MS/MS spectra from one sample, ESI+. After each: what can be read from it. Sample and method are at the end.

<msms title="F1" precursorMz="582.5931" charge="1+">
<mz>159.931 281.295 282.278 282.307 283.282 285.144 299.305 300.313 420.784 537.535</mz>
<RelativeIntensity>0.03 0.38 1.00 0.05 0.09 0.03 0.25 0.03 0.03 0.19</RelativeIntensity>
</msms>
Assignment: [M+NH4]+ of C36H72N2O2; a weak lead is N-[2-(hexadecanoylamino)ethyl]octadecanamide, CCCCCCCCCCCCCCCCCC(=O)NCCNC(=O)CCCCCCCCCCCCCCC or something close to it. Estimated probability 0.51. RT = 6.9 min.
Chance of each structure for C36H72N2O2 [M+NH4]+: 0.41 N-[2-(hexadecanoylamino)ethyl]octadecanamide, CCCCCCCCCCCCCCCCCC(=O)NCCNC(=O)CCCCCCCCCCCCCCC; 0.59 other
Peak formulas, by exact mass: m/z 281.295 C18H37N2+; m/z 282.278 C18H36NO+; m/z 299.305 C18H39N2O+; m/z 537.535 C34H69N2O2+ (loss of C2H7N)

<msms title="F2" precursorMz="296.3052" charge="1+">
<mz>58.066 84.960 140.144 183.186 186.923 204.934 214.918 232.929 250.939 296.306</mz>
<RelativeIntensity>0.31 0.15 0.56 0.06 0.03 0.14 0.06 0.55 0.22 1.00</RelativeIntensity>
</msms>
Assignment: Small ions: 140.144 C9H18N+, 58.066 C3H8N+. RT = 1.1 min

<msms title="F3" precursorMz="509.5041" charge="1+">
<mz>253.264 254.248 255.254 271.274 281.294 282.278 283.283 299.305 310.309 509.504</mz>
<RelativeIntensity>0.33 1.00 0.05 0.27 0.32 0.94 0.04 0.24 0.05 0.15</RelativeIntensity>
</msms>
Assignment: [M+H]+ of C32H64N2O2; probably N-[2-(tetradecanoylamino)ethyl]hexadecanamide, CCCCCCCCCCCCCCCC(=O)NCCNC(=O)CCCCCCCCCCCCC or a near isomer. Estimated probability 0.78. RT = 6.1 min.
Chance of each structure for C32H64N2O2 [M+H]+: 0.78 N-[2-(tetradecanoylamino)ethyl]hexadecanamide, CCCCCCCCCCCCCCCC(=O)NCCNC(=O)CCCCCCCCCCCCC; 0.22 other
Peak formulas, by exact mass: m/z 253.264 C16H33N2+; m/z 254.248 C16H32NO+; m/z 271.274 C16H35N2O+; m/z 281.294 C18H37N2+; m/z 282.278 C18H36NO+; m/z 299.305 C18H39N2O+; m/z 310.309 C20H40NO+; m/z 509.504 C32H65N2O2+ (precursor)

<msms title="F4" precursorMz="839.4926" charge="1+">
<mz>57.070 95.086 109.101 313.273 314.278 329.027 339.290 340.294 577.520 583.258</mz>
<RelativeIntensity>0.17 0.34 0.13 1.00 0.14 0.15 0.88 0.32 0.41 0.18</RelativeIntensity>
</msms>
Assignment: Small ions: 109.101 C8H13+, 95.086 C7H11+, 57.070 C4H9+. RT = 7.7 min

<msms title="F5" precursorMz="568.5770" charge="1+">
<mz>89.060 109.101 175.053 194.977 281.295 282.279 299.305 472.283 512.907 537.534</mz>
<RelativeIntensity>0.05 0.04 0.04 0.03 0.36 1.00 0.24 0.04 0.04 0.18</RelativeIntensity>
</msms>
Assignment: [M+NH4]+ of C35H70N2O2; a weak lead is N-[2-(hexadecanoylamino)ethyl]heptadecanamide, CCCCCCCCCCCCCCCCC(=O)NCCNC(=O)CCCCCCCCCCCCCCC or something close to it. Estimated probability 0.58. RT = 6.9 min.
Chance of each structure for C35H70N2O2 [M+NH4]+: 0.58 N-[2-(hexadecanoylamino)ethyl]heptadecanamide, CCCCCCCCCCCCCCCCC(=O)NCCNC(=O)CCCCCCCCCCCCCCC; 0.42 other
Peak formulas, by exact mass: m/z 281.295 C18H37N2+; m/z 282.279 C18H36NO+; m/z 299.305 C18H39N2O+; m/z 537.534 C34H69N2O2+ (loss of CH5N)

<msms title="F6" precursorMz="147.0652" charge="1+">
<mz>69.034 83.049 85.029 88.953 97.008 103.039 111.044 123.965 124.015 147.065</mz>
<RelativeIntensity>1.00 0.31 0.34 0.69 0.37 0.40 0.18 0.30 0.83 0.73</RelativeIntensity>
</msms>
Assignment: Composition C6H11O4+; not identified further. RT = 9.4 min

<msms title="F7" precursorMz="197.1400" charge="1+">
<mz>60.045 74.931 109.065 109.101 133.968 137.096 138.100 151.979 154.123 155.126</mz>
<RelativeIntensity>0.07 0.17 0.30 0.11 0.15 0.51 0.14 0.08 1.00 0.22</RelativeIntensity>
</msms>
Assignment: Likely formula C9H16N4O ([M+H]+, ion C9H17N4O+). RT = 2.1 min

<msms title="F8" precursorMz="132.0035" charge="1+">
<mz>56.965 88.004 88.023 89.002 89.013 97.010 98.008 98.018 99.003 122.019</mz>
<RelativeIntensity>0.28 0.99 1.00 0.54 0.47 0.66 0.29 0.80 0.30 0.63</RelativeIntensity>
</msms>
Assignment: No confident match or formula. RT = 3.2 min

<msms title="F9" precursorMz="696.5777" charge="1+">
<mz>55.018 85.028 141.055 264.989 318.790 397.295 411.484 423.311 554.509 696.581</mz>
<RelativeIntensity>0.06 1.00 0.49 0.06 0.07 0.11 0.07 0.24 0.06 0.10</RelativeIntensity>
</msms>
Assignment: Small ions: 85.028 C4H5O2+, 55.018 C3H3O+. RT = 6.1 min

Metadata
Acquired on: Q Exactive
Method: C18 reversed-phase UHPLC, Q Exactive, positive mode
Run type: blank
Study: EMP 500 Metabolomics
MassIVE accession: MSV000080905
